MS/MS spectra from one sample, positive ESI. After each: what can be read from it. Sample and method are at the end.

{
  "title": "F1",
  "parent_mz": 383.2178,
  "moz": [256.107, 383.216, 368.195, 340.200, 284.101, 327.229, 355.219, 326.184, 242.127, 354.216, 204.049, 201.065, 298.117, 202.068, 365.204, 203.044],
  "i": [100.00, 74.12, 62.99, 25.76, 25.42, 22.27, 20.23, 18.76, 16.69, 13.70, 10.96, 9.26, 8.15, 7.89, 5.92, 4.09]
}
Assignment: Formula candidates: C17H36O7P+ (71% of fragment height). If right, neutral C17H35O7P, [M+H]+. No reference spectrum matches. It comes off at 18.7 min.

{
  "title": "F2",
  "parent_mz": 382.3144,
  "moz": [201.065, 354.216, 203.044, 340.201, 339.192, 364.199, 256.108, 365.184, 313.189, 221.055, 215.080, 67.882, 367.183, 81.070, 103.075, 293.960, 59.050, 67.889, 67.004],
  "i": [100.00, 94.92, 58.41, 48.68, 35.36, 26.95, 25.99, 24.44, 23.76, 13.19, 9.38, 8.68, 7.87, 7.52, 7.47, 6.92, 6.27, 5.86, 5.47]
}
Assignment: Low-mass fragments fit 103.075 C5H11O2+, 81.070 C6H9+, 59.050 C3H7O+. No formula scored well. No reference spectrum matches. It comes off at 19.1 min.

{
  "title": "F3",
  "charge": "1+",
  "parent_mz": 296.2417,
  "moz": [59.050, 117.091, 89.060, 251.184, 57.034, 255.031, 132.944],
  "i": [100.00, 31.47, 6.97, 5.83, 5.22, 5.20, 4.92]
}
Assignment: C14H34NO5+; most likely C14H30O5 as [M+NH4]+. No structure assigned. It comes off at 18.9 min.
Ranked candidates for C14H30O5 [M+NH4]+: CCOCC(C)OCC(C)OCC(C)OCC(C)O, p=27%; 2-[2-[2-(2-ethoxypropoxy)propoxy]propoxy]propan-1-ol, CCOC(C)COC(C)COC(C)COC(C)CO, p=8%; CCOCCCOCCCOCCCOCCCO (in silico), p=3%; not listed, p=62%
Peak formulas, by exact mass: 251.184 C12H27O5+; 117.091 C6H13O2+; 89.060 C4H9O2+; 59.050 C3H7O+; 57.034 C3H5O+

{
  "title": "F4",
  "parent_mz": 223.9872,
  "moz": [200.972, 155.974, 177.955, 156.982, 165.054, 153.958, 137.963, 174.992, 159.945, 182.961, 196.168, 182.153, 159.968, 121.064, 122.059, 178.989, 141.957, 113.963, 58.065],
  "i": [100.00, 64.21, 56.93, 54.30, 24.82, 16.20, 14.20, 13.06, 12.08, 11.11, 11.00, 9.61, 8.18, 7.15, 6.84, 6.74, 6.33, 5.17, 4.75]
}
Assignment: Likely inorganic or metal-containing ion. It comes off at 18.9 min.

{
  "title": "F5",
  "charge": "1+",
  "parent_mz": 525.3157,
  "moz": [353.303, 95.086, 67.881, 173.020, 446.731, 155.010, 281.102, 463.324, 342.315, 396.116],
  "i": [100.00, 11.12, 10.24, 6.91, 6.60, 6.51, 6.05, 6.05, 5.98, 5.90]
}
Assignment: Tentatively the lipid LPG 19:1 (C25H49O9P, [M+H]+). It comes off at 18.9 min.
Peak formulas, by exact mass: 353.303 C22H41O3+; 281.102 C14H17O6+; 173.020 C3H10O6P+; 155.010 C3H8O5P+; 95.086 C7H11+

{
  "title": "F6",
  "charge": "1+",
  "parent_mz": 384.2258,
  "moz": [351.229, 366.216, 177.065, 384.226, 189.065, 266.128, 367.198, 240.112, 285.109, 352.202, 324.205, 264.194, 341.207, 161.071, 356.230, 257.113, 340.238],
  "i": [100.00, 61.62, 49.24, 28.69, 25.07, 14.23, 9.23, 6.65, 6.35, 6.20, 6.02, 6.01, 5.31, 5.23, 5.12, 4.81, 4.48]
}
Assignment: Tentative composition C22H30N3O3+. It comes off at 19.0 min.
Peak formulas, by exact mass: 384.226 precursor; 366.216 C22H28N3O2+; 352.202 C21H26N3O2+; 340.238 C21H30N3O+; 324.205 C20H26N3O+; 266.128 C16H16N3O+; 264.194 C16H26NO2+; 240.112 C14H14N3O+; 189.065 C10H9N2O2+; 177.065 C9H9N2O2+; 161.071 C9H9N2O+

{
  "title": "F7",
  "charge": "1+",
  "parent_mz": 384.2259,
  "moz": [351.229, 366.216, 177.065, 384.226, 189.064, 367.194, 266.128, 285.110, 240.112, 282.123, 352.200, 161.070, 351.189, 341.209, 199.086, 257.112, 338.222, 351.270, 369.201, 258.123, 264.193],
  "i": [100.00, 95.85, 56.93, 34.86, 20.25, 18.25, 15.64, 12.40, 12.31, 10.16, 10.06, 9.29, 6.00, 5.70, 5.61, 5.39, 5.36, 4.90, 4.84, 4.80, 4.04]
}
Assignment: Tentative composition C22H30N3O3+. It comes off at 19.1 min.
Peak formulas, by exact mass: 384.226 precursor; 366.216 C22H28N3O2+; 352.200 C21H26N3O2+; 338.222 C21H28N3O+; 285.110 C15H15N3O3+•; 282.123 C16H16N3O2+; 266.128 C16H16N3O+; 258.123 C14H16N3O2+; 240.112 C14H14N3O+; 199.086 C12H11N2O+; 189.064 C10H9N2O2+; 177.065 C9H9N2O2+; 161.070 C9H9N2O+

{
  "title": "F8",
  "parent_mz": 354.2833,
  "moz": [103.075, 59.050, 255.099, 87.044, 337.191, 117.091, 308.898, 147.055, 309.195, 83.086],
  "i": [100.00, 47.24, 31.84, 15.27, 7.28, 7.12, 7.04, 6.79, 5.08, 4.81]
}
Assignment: Tentative composition C17H40NO6+. It comes off at 19.1 min.
Peak formulas, by exact mass: 117.091 C6H13O2+; 103.075 C5H11O2+; 87.044 C4H7O2+; 83.086 C6H11+; 59.050 C3H7O+

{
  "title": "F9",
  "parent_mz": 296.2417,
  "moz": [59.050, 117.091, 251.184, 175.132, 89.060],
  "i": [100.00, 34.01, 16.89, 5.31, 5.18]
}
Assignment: C14H34NO5+; most likely C14H30O5 as [M+NH4]+. No structure assigned. It comes off at 19.1 min.
Ranked candidates for C14H30O5 [M+NH4]+: CCOCC(C)OCC(C)OCC(C)OCC(C)O, p=27%; 2-[2-[2-(2-ethoxypropoxy)propoxy]propoxy]propan-1-ol, CCOC(C)COC(C)COC(C)COC(C)CO, p=8%; CCOCCCOCCCOCCCOCCCO (in silico), p=3%; not listed, p=62%
Peak formulas, by exact mass: 251.184 C12H27O5+; 117.091 C6H13O2+; 89.060 C4H9O2+; 59.050 C3H7O+

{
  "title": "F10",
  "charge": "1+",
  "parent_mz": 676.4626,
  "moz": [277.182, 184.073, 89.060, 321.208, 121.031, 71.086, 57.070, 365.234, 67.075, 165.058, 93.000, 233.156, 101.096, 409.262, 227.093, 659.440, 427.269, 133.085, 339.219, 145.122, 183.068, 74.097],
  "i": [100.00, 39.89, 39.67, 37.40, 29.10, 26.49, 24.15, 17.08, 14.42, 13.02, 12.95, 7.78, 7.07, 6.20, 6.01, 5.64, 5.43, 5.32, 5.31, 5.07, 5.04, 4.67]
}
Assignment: Low-mass fragments fit 145.122 C8H17O2+, 101.096 C6H13O+, 89.060 C4H9O2+, 71.086 C5H11+, 57.070 C4H9+. Often a marker: 89.060 (polyethylene glycol unit); isomers are possible. No formula scored well. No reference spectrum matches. It comes off at 18.9 min.

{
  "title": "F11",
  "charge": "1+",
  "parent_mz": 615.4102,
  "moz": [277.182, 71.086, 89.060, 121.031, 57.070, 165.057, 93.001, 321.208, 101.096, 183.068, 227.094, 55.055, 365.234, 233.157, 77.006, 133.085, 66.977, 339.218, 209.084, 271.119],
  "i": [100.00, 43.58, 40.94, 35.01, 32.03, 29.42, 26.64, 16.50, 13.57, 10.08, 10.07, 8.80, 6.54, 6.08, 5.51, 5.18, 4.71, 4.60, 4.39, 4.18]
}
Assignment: Tentative composition C30H63O10S+. Another ion of the same compound would help confirm this. It comes off at 19.1 min.
Peak formulas, by exact mass: 365.234 C18H37O5S+; 339.218 C16H35O5S+; 321.208 C16H33O4S+; 277.182 C14H29O3S+; 233.157 C12H25O2S+; 227.094 C8H19O5S+; 209.084 C8H17O4S+; 183.068 C6H15O4S+; 165.057 C6H13O3S+; 133.085 C6H13O3+; 121.031 C4H9O2S+; 101.096 C6H13O+; 93.001 C2H5O2S+; 89.060 C4H9O2+; 77.006 C2H5OS+; 71.086 C5H11+; 57.070 C4H9+; 55.055 C4H7+

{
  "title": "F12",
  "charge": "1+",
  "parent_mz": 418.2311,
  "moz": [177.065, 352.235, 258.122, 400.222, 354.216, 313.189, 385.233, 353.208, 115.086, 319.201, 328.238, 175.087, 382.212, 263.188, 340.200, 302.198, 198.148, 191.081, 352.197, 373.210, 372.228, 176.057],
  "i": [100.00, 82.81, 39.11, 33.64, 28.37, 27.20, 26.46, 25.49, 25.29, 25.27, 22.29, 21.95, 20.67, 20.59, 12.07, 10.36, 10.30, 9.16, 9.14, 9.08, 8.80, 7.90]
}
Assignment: Tentative composition C22H32N3O5+. It comes off at 18.9 min.
Peak formulas, by exact mass: 400.222 C22H30N3O4+; 382.212 C22H28N3O3+; 373.210 C21H29N2O4+; 372.228 C21H30N3O3+; 354.216 C21H28N3O2+; 353.208 C21H27N3O2+•; 340.200 C17H28N2O5+•; 328.238 C20H30N3O+; 319.201 C18H27N2O3+; 313.189 C19H25N2O2+; 302.198 C18H26N2O2+•; 263.188 C16H25NO2+•; 258.122 C14H16N3O2+; 198.148 C11H20NO2+; 191.081 C10H11N2O2+; 177.065 C9H9N2O2+; 175.087 C10H11N2O+; 115.086 C5H11N2O+

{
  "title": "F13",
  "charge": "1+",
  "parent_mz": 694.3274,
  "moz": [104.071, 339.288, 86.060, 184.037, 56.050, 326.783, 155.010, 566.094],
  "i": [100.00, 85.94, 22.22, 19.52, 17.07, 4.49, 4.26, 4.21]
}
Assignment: Low-mass fragments fit 104.071 C4H10NO2+, 86.060 C4H8NO+. Formula candidates: C35H49N3NaO10+ (65% of fragment height). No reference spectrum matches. It comes off at 19.0 min.

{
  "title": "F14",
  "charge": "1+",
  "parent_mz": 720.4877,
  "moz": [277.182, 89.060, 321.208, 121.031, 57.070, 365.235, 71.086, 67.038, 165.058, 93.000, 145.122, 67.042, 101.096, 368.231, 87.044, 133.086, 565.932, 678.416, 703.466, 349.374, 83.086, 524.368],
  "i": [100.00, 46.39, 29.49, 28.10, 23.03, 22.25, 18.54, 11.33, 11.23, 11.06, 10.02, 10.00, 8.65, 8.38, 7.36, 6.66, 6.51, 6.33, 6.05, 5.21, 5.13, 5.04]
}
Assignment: Tentative composition C34H74NO12S+. It comes off at 18.8 min.
Peak formulas, by exact mass: 703.466 C34H71O12S+; 365.235 C18H37O5S+; 165.058 C6H13O3S+; 145.122 C8H17O2+; 133.086 C6H13O3+; 121.031 C4H9O2S+; 101.096 C6H13O+; 93.000 C2H5O2S+; 89.060 C4H9O2+; 87.044 C4H7O2+; 83.086 C6H11+; 71.086 C5H11+; 57.070 C4H9+

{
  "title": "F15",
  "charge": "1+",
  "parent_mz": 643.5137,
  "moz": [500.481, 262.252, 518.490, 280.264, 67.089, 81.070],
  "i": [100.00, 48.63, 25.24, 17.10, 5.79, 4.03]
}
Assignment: [M+H]+ of C36H71N2O5P; a weak lead is CCCCCCCCCC=CCCC=CC(O)C(COP(=O)(O)CCN)NC(=O)CCCCCCCCCCCCCCC or something close to it. Likely class: Sphingolipids. It comes off at 18.8 min.
Ranked candidates for C36H71N2O5P [M+H]+: CCCCCCCCCC=CCCC=CC(O)C(COP(=O)(O)CCN)NC(=O)CCCCCCCCCCCCCCC, p=31%; not listed, p=69%
Peak formulas, by exact mass: 518.490 C34H64NO2+; 500.481 C34H62NO+; 280.264 C18H34NO+; 262.252 C18H32N+; 81.070 C6H9+

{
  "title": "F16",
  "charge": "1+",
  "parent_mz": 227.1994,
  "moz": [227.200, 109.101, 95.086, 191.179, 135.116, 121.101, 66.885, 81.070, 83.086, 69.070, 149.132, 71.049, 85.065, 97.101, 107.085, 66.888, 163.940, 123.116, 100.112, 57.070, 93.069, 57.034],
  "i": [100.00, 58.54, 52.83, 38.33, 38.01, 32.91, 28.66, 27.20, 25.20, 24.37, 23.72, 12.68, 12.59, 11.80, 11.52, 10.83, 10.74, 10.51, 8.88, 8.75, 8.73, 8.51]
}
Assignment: C14H27O2+; most likely C14H26O2 as [M+H]+. No structure assigned. It comes off at 19.0 min.
Ranked candidates for C14H26O2 [M+H]+: oxacyclopentadecan-8-one, O=C1CCCCCCCOCCCCCC1, p=6%; 14-hydroxytetradec-9-en-2-one, CC(=O)CCCCCCC=CCCCCO, p=5%; tetradeca-5,9-diene-1,14-diol, OCCCCC=CCCC=CCCCCO, p=4%; not listed, p=85%
Peak formulas, by exact mass: 227.200 precursor; 191.179 C14H23+; 149.132 C11H17+; 123.116 C9H15+; 121.101 C9H13+; 109.101 C8H13+; 107.085 C8H11+; 97.101 C7H13+; 95.086 C7H11+; 93.069 C7H9+; 85.065 C5H9O+; 83.086 C6H11+; 81.070 C6H9+; 71.049 C4H7O+; 69.070 C5H9+; 57.070 C4H9+; 57.034 C3H5O+

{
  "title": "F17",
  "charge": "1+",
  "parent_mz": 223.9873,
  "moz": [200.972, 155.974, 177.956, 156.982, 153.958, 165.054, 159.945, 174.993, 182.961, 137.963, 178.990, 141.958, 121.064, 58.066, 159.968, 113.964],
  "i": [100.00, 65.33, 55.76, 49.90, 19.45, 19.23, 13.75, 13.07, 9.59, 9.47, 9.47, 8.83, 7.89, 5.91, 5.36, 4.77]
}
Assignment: Likely inorganic or metal-containing ion. It comes off at 19.1 min.

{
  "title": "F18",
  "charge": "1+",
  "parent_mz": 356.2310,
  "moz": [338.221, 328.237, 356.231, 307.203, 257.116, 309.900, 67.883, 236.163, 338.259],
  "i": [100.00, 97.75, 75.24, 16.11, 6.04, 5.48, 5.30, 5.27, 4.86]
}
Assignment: Tentative composition C21H30N3O2+. It comes off at 18.7 min.
Peak formulas, by exact mass: 356.231 precursor; 328.237 C20H30N3O+; 307.203 C20H25N3+•

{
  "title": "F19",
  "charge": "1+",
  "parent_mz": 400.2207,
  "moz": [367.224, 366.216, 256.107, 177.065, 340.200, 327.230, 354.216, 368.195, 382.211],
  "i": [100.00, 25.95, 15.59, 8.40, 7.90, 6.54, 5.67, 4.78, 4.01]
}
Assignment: Tentative composition C22H30N3O4+. It comes off at 18.8 min.

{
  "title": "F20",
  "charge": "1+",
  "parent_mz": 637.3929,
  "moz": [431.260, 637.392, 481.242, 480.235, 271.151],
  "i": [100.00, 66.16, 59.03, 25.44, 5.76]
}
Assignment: C30H62NaO10S+; most likely C30H62O10S as [M+Na]+. No structure assigned. Another ion of the same compound would help confirm this. It comes off at 19.1 min.
Peak formulas, by exact mass: 637.392 precursor; 481.242 C20H42NaO9S+; 431.260 C20H40NaO8+

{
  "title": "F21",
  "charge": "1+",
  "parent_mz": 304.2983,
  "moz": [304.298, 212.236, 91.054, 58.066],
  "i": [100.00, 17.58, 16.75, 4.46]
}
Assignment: [M]+ of C21H38N; probably Benzododecinium, CCCCCCCCCCCC[N+](C)(C)Cc1ccccc1 or a near isomer. Likely class: Benzene and substituted derivatives. It comes off at 19.1 min.
Ranked candidates for C21H38N [M]+: Benzododecinium, CCCCCCCCCCCC[N+](C)(C)Cc1ccccc1, p=84%; not listed, p=16%
Peak formulas, by exact mass: 304.298 precursor; 212.236 C14H30N+; 91.054 C7H7+; 58.066 C3H8N+

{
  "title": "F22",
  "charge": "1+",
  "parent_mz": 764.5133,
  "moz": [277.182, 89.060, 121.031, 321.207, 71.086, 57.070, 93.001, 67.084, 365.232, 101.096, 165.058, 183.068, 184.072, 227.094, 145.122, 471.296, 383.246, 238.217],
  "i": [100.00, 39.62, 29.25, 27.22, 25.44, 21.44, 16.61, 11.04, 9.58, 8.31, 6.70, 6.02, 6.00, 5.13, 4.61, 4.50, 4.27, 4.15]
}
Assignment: Tentative composition C36H78NO13S+. It comes off at 18.9 min.
Peak formulas, by exact mass: 471.296 C22H47O8S+; 383.246 C18H39O6S+; 365.232 C21H33O5+; 321.207 C22H27NO+•; 227.094 C8H19O5S+; 183.068 C6H15O4S+; 165.058 C6H13O3S+; 145.122 C8H17O2+; 121.031 C4H9O2S+; 101.096 C6H13O+; 93.001 C2H5O2S+; 89.060 C4H9O2+; 71.086 C5H11+; 57.070 C4H9+

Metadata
Species: Pseudovibrio ascidiaceicola
Instrument: Q Exactive Plus
Preparation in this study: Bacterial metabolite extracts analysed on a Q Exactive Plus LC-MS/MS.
Material: bacterial metabolite extract
Setting: Wadden Sea isolate
Study: microbeMASST submission MPI Bremen
